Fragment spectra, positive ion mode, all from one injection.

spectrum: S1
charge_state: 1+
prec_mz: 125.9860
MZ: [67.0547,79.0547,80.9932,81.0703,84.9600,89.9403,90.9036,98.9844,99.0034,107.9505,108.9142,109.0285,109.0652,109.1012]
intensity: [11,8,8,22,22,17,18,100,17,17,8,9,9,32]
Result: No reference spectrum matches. No formula scored well. RT = 2.9 min

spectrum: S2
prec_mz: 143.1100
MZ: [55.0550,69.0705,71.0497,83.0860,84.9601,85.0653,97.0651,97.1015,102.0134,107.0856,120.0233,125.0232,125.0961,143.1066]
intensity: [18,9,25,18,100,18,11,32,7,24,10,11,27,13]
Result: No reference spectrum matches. No formula scored well. RT = 3.0 min

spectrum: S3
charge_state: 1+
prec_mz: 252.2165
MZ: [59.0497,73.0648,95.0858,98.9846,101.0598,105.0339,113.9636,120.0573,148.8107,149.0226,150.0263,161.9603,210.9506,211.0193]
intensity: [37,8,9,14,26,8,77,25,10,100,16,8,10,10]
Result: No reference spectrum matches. No formula scored well. RT = 3.0 min

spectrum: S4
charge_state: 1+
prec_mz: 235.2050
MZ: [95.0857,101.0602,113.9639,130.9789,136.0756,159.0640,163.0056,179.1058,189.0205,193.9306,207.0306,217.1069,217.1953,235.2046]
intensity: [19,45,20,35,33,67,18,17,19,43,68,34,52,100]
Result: Ion formula probably C16H27O+. This scan alone may not settle the call. Some main peaks are unassigned, so the spectrum may be mixed. RT = 3.0 min

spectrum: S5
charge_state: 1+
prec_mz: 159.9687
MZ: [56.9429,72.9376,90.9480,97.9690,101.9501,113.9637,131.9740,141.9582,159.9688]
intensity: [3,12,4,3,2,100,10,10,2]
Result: Likely inorganic or metal-containing ion. Estimated probability 0.80. RT = 3.0 min

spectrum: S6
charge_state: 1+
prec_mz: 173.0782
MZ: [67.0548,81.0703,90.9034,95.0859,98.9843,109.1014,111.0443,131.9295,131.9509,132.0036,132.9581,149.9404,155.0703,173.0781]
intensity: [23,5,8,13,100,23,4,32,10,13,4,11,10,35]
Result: Ion formula probably C6H14NaO4+. The call may need more than this one scan. Some main peaks are unassigned, so the spectrum may be mixed. RT = 3.0 min

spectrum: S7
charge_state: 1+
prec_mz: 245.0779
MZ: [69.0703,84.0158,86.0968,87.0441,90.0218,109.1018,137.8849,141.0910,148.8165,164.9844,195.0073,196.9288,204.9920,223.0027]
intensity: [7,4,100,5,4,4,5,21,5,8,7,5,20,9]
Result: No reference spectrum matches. No formula scored well. By mass alone: 87.0441 C4H7O2+, 86.0968 C5H12N+, 69.0703 C5H9+. RT = 3.0 min

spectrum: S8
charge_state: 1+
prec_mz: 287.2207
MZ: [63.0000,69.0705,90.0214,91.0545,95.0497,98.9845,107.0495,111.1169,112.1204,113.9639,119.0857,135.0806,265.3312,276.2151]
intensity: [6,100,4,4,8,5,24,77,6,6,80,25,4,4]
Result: Likely 2,2,4-Trimethyl-1,3-pentadienol diisobutyrate, CC(C)C(=O)OCC(C)(C)C(OC(=O)C(C)C)C(C)C (C16H30O4, [M+H]+). Estimated probability 0.79. RT = 3.0 min.
Ranked candidates for C16H30O4 [M+H]+: 2,2,4-Trimethyl-1,3-pentadienol diisobutyrate, CC(C)C(=O)OCC(C)(C)C(OC(=O)C(C)C)C(C)C (79%) | not listed (21%)
Peaks: 69.0705 = C5H9+ | 91.0545 = C7H7+ | 95.0497 = C6H7O+ | 107.0495 = C7H7O+ | 111.1169 = C8H15+ | 119.0857 = C9H11+ | 135.0806 = C9H11O+

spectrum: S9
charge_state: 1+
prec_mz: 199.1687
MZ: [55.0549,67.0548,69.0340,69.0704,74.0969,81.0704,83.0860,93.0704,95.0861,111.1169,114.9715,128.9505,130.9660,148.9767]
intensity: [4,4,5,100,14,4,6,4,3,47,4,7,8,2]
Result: Ion C12H23O2+, likely [M+H]+ of C12H22O2; structure open. Estimated probability 0.89. RT = 3.0 min.
Peaks: 55.0549 = C4H7+ | 67.0548 = C5H7+ | 69.0340 = C4H5O+ | 69.0704 = C5H9+ | 83.0860 = C6H11+ | 111.1169 = C8H15+ loss of C4H8O2

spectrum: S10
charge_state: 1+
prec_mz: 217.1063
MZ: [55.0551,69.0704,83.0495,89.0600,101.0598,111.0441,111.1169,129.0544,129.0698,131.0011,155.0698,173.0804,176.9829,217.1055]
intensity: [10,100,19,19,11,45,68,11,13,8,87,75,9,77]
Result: Ion C10H17O5+, likely [M+H]+ of C10H16O5; structure open. Estimated probability 0.88. RT = 3.0 min.
Ranked candidates: Lactone G (AA-DEG), O=C1CCCCC(=O)OCCOCCO1 as [M+H]+ (30%) | bis(2-hydroxyethyl) hexanedioate, O=C(CCCCC(=O)OCCO)OCCO as [M+H-H2O]+ (10%) | 6-[2-(2-hydroxyethoxy)ethoxy]-6-oxohexanoic acid, O=C(O)CCCCC(=O)OCCOCCO as [M+H-H2O]+ (3%) | not listed (57%)
Peaks: 55.0551 = C4H7+ | 69.0704 = C5H9+ | 83.0495 = C5H7O+ | 89.0600 = C4H9O2+ | 101.0598 = C5H9O2+ | 111.0441 = C6H7O2+ | 111.1169 = C8H15+ | 129.0544 = C6H9O3+ loss of C4H8O2 | 155.0698 = C8H11O3+ loss of C2H6O2 | 173.0804 = C8H13O4+ loss of C2H4O | 217.1055 = C10H17O5+ (precursor)

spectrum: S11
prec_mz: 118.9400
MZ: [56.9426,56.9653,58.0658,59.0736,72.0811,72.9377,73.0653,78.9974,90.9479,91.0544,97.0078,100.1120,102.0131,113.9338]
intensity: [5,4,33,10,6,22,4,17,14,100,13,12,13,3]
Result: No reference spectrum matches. No formula scored well. RT = 3.0 min

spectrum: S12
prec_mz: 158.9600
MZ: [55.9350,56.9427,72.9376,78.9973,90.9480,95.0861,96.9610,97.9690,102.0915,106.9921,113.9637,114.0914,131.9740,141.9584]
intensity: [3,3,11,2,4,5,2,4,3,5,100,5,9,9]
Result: Likely inorganic or metal-containing ion. Estimated probability 0.80. RT = 3.1 min

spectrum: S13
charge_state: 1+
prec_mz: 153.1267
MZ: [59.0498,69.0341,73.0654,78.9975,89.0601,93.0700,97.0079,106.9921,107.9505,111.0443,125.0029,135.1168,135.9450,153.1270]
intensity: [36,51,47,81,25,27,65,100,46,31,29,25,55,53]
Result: Ion C10H17O+, likely [M+H]+ of C10H16O; structure open. Some main peaks are unassigned, so the spectrum may be mixed. RT = 3.1 min

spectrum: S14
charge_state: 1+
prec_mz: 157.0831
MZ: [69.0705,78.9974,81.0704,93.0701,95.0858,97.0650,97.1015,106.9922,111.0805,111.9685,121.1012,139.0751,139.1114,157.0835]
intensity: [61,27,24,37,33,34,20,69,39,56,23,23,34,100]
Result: Ion formula probably C6H14NaO3+. This scan alone may not settle the call. Some main peaks are unassigned, so the spectrum may be mixed. RT = 3.1 min

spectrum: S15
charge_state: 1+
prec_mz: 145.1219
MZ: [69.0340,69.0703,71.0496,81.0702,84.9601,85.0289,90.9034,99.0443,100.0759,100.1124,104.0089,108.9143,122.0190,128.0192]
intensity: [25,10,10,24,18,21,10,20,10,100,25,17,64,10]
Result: Ion C8H17O2+, likely [M+H]+ of C8H16O2; structure open. Some main peaks are unassigned, so the spectrum may be mixed. RT = 3.1 min

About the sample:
The study covers: Bacteria, Fungi
Mass spectrometer: Q Exactive Plus
Preparation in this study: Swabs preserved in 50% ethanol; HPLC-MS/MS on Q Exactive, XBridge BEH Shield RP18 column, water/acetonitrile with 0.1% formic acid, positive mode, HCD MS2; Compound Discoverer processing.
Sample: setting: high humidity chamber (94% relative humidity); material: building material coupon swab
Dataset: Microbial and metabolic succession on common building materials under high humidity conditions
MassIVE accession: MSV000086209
